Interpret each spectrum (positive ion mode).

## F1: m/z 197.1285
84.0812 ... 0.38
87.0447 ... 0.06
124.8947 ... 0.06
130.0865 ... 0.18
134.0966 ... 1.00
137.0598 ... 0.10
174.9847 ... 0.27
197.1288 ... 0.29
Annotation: Likely alpha-Amino-1H-pyrrole-1-hexanoic acid, NC(CCCCn1cccc1)C(=O)O (C10H16N2O2, [M+H]+). Likely class: Carboxylic acids and derivatives. Estimated probability 0.71. RT = 105 s.
Ranked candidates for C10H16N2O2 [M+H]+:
- alpha-Amino-1H-pyrrole-1-hexanoic acid, NC(CCCCn1cccc1)C(=O)O, p=0.71
- not listed, p=0.29
Peak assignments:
- 84.0812 C5H10N+
- 87.0447 C4H7O2+
- 130.0865 C6H12NO2+ from *CCCCC(N)C(=O)O
- 134.0966 C9H12N+ (loss of CH5NO2)
- 137.0598 C8H9O2+ (loss of C2H8N2)
- 197.1288 C10H17N2O2+ (precursor)

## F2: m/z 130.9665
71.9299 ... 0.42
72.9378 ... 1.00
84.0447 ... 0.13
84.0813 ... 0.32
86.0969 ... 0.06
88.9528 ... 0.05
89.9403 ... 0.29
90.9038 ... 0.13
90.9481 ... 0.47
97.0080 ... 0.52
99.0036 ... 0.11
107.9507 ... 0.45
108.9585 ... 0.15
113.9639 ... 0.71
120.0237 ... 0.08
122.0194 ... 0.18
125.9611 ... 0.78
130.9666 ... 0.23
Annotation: Likely inorganic or metal-containing ion. Estimated probability 0.80. RT = 106 s

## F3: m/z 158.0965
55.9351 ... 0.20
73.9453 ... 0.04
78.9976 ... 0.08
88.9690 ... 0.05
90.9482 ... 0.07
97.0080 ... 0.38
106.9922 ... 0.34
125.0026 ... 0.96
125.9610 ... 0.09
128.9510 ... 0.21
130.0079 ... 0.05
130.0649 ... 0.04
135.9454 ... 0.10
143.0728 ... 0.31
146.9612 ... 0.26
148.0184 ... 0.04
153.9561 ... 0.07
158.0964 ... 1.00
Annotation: Composition C11H12N+; not identified further. Possibly formed in the source. Much of the strong signal is not assigned to this ion. RT = 107 s

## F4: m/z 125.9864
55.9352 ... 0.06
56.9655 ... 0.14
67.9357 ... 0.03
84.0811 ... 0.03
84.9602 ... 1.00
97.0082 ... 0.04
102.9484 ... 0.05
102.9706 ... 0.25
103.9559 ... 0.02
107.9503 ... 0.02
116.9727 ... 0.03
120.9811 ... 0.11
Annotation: Likely calcium adduct ion: CaC3H4NO2+. Estimated probability 0.65. RT = 112 s

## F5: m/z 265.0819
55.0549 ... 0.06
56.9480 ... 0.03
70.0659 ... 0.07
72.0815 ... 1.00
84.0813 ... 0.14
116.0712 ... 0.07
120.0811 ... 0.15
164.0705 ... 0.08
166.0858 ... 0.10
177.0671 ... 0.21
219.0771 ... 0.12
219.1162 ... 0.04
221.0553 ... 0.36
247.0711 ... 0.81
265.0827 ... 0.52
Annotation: Best ion formula, uncertain: C12H13N2O5+. Estimated probability 0.64. RT = 112 s.
Peak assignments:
- 55.0549 C4H7+
- 70.0659 C4H8N+
- 120.0811 C8H10N+
- 164.0705 C9H10NO2+
- 166.0858 C9H12NO2+ (loss of C3HNO3)
- 177.0671 C9H9N2O2+ (loss of C3H4O3)
- 219.0771 C11H11N2O3+ (loss of CH2O2)
- 221.0553 C10H9N2O4+ (loss of C2H4O)
- 247.0711 C12H11N2O4+ (loss of H2O)
- 265.0827 C12H13N2O5+ (precursor)

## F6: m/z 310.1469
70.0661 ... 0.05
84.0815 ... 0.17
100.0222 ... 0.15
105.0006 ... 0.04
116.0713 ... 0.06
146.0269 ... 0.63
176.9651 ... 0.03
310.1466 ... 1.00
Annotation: Tentative formulas, best first: C16H24NO3S+ (score 0.89, explains 83%). Top candidate: [M+H]+ of C16H23NO3S. If C16H24NO3S+: main product ions: 146.0269 C5H8NO2S+, 116.0713 C5H10NO2+, 105.0006 C3H5O2S+, 100.0222 C4H6NS+, 84.0815 C5H10N+, 70.0661 C4H8N+. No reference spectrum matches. RT = 112 s

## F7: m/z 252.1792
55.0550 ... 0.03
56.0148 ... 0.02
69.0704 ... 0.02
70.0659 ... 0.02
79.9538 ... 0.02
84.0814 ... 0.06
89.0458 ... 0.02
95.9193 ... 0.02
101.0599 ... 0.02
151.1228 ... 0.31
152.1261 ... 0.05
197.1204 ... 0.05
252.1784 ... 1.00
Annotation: By mass alone: 84.0814 C5H10N+, 70.0659 C4H8N+, 69.0704 C5H9+, 55.0550 C4H7+. Commonly read as 84.0814 (lysine or pipecolate immonium), though other structures fit. No formula scored well. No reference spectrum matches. RT = 113 s

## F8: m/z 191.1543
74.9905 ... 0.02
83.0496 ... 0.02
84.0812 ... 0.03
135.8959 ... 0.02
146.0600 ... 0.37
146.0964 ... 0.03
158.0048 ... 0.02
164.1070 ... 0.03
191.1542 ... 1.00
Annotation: By mass alone: 146.0964 C10H12N+, 84.0812 C5H10N+. No formula scored well. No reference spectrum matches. RT = 114 s

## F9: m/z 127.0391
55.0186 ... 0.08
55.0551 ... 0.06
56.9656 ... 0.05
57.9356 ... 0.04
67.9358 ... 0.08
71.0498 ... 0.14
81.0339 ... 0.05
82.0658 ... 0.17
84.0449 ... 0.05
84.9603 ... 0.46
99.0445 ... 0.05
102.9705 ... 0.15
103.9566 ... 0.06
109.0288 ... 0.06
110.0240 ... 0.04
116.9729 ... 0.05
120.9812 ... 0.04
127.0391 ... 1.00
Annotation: Best ion formula, uncertain: C6H7O3+. A better scan would help confirm this. RT = 117 s

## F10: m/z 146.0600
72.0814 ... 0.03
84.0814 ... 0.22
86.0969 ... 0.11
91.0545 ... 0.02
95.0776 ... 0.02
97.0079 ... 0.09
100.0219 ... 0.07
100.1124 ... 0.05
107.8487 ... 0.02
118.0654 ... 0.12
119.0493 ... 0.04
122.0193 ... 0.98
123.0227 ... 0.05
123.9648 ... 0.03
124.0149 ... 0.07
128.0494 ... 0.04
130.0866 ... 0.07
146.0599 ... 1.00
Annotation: Composition C9H8NO+; not identified further. Possibly formed in the source. Much of the strong signal is not assigned to this ion. RT = 118 s

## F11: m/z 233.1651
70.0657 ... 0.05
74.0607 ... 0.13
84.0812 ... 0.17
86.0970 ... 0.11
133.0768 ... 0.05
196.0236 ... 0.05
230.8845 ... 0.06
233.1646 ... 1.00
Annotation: Ion C14H21N2O+, likely [M+H]+ of C14H20N2O; structure open. Estimated probability 0.78. RT = 118 s.
Ranked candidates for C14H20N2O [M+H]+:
- Cc1cccc(C)c1NC(=O)C1CCCCN1, p=0.10
- Pyrrocaine, Cc1cccc(C)c1NC(=O)CN1CCCC1, p=0.04
- not listed, p=0.86
Peak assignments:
- 70.0657 C4H8N+
- 74.0607 C3H8NO+
- 84.0812 C5H10N+
- 86.0970 C5H12N+
- 133.0768 C8H9N2+
- 233.1646 C14H21N2O+ (precursor)

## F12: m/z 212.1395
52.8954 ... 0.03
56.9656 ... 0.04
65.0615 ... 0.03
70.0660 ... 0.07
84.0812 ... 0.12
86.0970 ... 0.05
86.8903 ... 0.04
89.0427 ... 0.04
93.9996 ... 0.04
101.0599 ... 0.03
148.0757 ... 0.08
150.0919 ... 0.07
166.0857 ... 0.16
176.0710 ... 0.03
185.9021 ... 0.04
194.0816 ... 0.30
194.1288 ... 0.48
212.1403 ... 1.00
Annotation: Best ion formula, uncertain: C10H18N3O2+. Another ion of the same compound would help confirm this. Estimated probability 0.72. RT = 120 s.
Peak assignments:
- 70.0660 C4H8N+
- 84.0812 C5H10N+
- 86.0970 C5H12N+
- 101.0599 C5H9O2+
- 148.0757 C9H10NO+ (loss of CH8N2O)
- 150.0919 C9H12NO+ (loss of CH6N2O)
- 166.0857 C9H12NO2+ (loss of CH6N2)
- 194.1288 C10H16N3O+ (loss of H2O)
- 212.1403 C10H18N3O2+ (precursor)

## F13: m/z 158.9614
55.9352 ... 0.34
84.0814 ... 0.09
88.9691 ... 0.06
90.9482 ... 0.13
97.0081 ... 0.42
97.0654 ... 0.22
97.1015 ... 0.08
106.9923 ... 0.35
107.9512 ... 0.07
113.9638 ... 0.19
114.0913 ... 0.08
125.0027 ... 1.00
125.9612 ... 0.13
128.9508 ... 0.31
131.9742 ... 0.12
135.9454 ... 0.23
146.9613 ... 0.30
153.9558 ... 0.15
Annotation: Likely inorganic or metal-containing ion. Estimated probability 0.80. RT = 122 s

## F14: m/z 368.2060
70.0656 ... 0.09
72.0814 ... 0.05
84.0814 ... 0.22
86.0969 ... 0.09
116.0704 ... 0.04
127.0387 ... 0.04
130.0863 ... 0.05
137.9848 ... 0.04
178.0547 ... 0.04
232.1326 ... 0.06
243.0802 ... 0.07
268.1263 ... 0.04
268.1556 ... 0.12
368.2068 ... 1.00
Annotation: Tentative formulas, best first: C19H30NO6+ (score 0.68, explains 67%). If C19H30NO6+: peaks explained: 268.1556 C14H22NO4+, 127.0387 C6H7O3+. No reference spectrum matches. RT = 123 s

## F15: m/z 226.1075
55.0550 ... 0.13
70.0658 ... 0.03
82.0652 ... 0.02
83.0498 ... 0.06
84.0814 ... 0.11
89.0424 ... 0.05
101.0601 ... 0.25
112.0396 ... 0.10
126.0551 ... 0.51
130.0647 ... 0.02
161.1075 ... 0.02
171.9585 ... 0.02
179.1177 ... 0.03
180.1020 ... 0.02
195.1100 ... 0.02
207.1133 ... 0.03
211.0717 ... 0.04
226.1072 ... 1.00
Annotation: Composition C11H16NO4+; not identified further. A better scan would help confirm this. Estimated probability 0.95. RT = 125 s.
Peak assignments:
- 55.0550 C4H7+
- 70.0658 C4H8N+
- 83.0498 C5H7O+
- 84.0814 C5H10N+
- 101.0601 C5H9O2+
- 112.0396 C5H6NO2+
- 126.0551 C6H8NO2+
- 130.0647 C9H8N+ (loss of C2H8O4)
- 180.1020 C10H14NO2+ (loss of CH2O2)
- 226.1072 C11H16NO4+ (precursor)

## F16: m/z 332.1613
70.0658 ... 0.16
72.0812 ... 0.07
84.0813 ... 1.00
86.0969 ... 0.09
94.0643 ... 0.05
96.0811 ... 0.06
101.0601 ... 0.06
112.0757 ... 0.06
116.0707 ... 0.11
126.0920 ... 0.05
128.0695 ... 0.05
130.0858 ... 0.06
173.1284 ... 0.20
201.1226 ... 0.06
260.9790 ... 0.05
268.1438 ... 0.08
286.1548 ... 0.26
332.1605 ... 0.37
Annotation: By mass alone: 126.0920 C7H12NO+, 116.0707 C5H10NO2+, 112.0757 C6H10NO+, 101.0601 C5H9O2+, 96.0811 C6H10N+, 86.0969 C5H12N+, 84.0813 C5H10N+, 72.0812 C4H10N+, 70.0658 C4H8N+. Commonly read as 84.0813 (lysine or pipecolate immonium), 70.0658 (proline immonium), though other structures fit. Tentative formulas, best first: C15H27NO5P+ (score 0.38, explains 60%); C17H22N3O4+ (score 0.29, explains 75%). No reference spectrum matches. RT = 125 s

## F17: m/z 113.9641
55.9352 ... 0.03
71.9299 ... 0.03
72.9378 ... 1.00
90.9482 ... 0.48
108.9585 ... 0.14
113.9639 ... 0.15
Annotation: Likely iron adduct ion: FeC2H4NO+. Estimated probability 0.97. RT = 126 s

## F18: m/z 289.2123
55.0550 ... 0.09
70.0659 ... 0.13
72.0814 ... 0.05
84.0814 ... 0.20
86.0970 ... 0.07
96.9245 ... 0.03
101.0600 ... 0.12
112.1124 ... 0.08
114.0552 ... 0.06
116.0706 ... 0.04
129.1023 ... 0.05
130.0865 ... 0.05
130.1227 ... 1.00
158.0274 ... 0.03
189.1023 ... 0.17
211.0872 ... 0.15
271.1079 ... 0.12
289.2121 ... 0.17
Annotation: Best ion formula, uncertain: C14H29N2O4+. The call may need more than this one scan. Estimated probability 0.63. RT = 126 s.
Peak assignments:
- 55.0550 C4H7+
- 70.0659 C4H8N+
- 72.0814 C4H10N+
- 84.0814 C5H10N+
- 86.0970 C5H12N+
- 101.0600 C5H9O2+
- 112.1124 C7H14N+
- 114.0552 C5H8NO2+
- 116.0706 C5H10NO2+
- 129.1023 C6H13N2O+
- 130.0865 C6H12NO2+
- 130.1227 C7H16NO+
- 289.2121 C14H29N2O4+ (precursor)

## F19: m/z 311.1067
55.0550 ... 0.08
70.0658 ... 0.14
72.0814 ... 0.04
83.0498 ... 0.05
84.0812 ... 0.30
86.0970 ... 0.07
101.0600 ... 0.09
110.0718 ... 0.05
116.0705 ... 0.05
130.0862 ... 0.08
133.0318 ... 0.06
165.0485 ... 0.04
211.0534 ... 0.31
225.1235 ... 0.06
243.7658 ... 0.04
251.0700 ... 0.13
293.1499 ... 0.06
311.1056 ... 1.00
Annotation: Neutral losses: C6H10O4 to 165.0485. By mass alone: 116.0705 C5H10NO2+, 101.0600 C5H9O2+, 86.0970 C5H12N+, 84.0812 C5H10N+, 83.0498 C5H7O+, 72.0814 C4H10N+, 70.0658 C4H8N+, 55.0550 C4H7+. Commonly read as 86.0970 (leucine or isoleucine immonium), 84.0812 (lysine or pipecolate immonium), 70.0658 (proline immonium), though other structures fit. No formula scored well. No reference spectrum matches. RT = 127 s

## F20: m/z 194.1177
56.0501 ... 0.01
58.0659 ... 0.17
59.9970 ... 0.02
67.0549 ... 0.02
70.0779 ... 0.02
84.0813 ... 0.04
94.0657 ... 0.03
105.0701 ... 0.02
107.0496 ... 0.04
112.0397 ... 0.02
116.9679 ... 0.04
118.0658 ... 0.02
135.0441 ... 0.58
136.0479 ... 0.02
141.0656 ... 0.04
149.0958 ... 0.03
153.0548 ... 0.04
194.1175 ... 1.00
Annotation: Tentatively (4-carboxyphenyl)methyl-trimethylazanium, C[N+](C)(C)Cc1ccc(C(=O)O)cc1 (C11H16NO2, [M]+). Estimated probability 0.55. RT = 129 s.
Ranked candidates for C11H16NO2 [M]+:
- (4-carboxyphenyl)methyl-trimethylazanium, C[N+](C)(C)Cc1ccc(C(=O)O)cc1, p=0.55
- (3-carboxyphenyl)methyl-trimethylazanium, C[N+](C)(C)Cc1cccc(C(=O)O)c1, p=0.06
- not listed, p=0.39
Peak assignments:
- 58.0659 C3H8N+
- 84.0813 C5H10N+
- 94.0657 C6H8N+
- 107.0496 C7H7O+ (loss of C4H9NO)
- 112.0397 C5H6NO2+ (loss of C6H10)
- 135.0441 C8H7O2+ (loss of C3H9N)
- 149.0958 C10H13O+ (loss of CH3NO)
- 194.1175 C11H16NO2+ (precursor)

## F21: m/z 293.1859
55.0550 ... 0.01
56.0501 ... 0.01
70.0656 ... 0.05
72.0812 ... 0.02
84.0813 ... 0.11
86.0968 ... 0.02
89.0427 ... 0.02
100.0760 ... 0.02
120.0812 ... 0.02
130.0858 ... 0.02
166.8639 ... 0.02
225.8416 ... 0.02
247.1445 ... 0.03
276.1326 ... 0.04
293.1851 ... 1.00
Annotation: Best ion formula, uncertain: C16H25N2O3+. Estimated probability 0.66. RT = 129 s.
Peak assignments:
- 55.0550 C4H7+
- 56.0501 C3H6N+
- 70.0656 C4H8N+
- 72.0812 C4H10N+
- 84.0813 C5H10N+
- 86.0968 C5H12N+
- 100.0760 C5H10NO+
- 120.0812 C8H10N+
- 130.0858 C6H12NO2+
- 247.1445 C14H19N2O2+ (loss of C2H6O)
- 293.1851 C16H25N2O3+ (precursor)

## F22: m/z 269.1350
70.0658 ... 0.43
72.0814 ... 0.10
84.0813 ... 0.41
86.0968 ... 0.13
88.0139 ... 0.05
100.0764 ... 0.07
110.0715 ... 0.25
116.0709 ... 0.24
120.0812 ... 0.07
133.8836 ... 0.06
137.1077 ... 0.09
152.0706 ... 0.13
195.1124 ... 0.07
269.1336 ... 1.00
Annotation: By mass alone: 116.0709 C5H10NO2+, 110.0715 C5H8N3+, 100.0764 C5H10NO+, 72.0814 C4H10N+, 70.0658 C4H8N+. Commonly read as 110.0715 (histidine immonium), 70.0658 (proline immonium), though other structures fit. Tentative formulas, best first: C10H17N6O3+ (score 0.22, explains 95%). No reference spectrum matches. RT = 129 s

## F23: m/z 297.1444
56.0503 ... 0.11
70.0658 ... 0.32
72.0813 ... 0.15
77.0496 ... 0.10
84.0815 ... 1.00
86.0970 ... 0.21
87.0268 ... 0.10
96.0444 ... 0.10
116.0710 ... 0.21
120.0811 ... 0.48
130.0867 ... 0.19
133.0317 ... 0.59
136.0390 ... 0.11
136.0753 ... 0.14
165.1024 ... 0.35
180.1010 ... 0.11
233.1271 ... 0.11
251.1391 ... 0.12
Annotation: Best ion formula, uncertain: C14H21N2O5+. Estimated probability 0.65. RT = 130 s.
Peak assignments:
- 56.0503 C3H6N+
- 70.0658 C4H8N+
- 72.0813 C4H10N+
- 84.0815 C5H10N+
- 86.0970 C5H12N+
- 96.0444 C5H6NO+
- 116.0710 C5H10NO2+
- 120.0811 C8H10N+
- 130.0867 C6H12NO2+
- 136.0390 C7H6NO2+
- 136.0753 C8H10NO+
- 165.1024 C9H13N2O+
- 251.1391 C13H19N2O3+ (loss of CH2O2)

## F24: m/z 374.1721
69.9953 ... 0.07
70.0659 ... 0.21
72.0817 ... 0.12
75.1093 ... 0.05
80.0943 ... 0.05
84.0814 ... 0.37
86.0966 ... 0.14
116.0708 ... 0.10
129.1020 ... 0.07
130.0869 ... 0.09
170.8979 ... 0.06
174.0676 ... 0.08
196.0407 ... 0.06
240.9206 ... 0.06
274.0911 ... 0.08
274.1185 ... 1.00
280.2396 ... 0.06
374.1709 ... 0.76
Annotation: By mass alone: 130.0869 C6H12NO2+, 116.0708 C5H10NO2+, 86.0966 C5H12N+, 84.0814 C5H10N+, 70.0659 C4H8N+. Commonly read as 84.0814 (lysine or pipecolate immonium), 70.0659 (proline immonium), though other structures fit. Tentative formulas, best first: C19H24N3O5+ (score 0.09, explains 61%). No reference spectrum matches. RT = 130 s

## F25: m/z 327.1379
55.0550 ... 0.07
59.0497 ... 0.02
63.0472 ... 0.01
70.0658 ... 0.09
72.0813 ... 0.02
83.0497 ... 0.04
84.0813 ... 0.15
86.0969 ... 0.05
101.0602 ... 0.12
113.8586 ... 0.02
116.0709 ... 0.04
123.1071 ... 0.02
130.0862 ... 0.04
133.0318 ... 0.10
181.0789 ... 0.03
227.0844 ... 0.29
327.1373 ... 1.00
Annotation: By mass alone: 130.0862 C6H12NO2+, 116.0709 C5H10NO2+, 101.0602 C5H9O2+, 86.0969 C5H12N+, 84.0813 C5H10N+, 83.0497 C5H7O+, 72.0813 C4H10N+, 70.0658 C4H8N+, 59.0497 C3H7O+, 55.0550 C4H7+. Commonly read as 86.0969 (leucine or isoleucine immonium), 84.0813 (lysine or pipecolate immonium), 70.0658 (proline immonium), though other structures fit. Tentative formulas, best first: C15H23N2O4S+ (score 0.14, explains 85%). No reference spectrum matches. RT = 132 s

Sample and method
Sample origin: Rattus norvegicus
MS platform: Q Exactive
Preparation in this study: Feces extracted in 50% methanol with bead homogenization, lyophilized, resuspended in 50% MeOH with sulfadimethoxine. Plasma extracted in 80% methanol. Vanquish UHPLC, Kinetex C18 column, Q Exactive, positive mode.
Sample: time: time point 1; treatment: control diet; extract: methanol-water methanol-water (1:1); strain: Sprague Dawley; method: C18 reverse phase, positive mode, Q Exactive; latitude and longitude as deposited: 42.06 N, 87.67 W; material: feces
Data set: ONR Primary - Stool and Plasma
Accession: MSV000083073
